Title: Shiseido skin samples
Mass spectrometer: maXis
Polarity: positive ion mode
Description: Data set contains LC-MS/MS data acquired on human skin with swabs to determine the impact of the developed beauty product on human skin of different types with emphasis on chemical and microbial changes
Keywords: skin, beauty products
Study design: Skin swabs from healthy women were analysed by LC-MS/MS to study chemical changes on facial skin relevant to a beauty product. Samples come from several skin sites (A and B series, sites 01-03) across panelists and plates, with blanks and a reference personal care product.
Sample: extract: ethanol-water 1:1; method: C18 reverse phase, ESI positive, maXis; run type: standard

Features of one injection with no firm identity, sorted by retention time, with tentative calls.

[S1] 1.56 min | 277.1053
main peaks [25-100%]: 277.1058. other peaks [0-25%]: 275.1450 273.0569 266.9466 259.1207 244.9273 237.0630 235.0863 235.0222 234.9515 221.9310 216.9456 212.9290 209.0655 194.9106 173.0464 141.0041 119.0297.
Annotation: Best ion formula, uncertain: C10H22KO6+. This ion alone may not settle the call. Much of the strong signal is not assigned to this ion.

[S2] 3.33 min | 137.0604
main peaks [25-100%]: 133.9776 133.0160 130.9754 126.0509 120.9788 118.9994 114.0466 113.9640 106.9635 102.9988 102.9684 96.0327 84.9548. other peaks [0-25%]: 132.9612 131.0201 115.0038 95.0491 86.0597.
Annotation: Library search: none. No formula scored well. Mass differences fit C2H2O to 95.0491.

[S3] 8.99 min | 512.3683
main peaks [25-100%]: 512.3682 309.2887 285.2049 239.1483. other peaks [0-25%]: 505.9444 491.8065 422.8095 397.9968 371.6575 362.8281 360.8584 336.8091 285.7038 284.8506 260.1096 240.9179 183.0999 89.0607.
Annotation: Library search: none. No formula scored well. Mass differences fit C8H13NO5 to 309.2887. Low-mass fragments fit 89.0607 C4H9O2+. Possible markers: 89.0607 (polyethylene glycol unit).
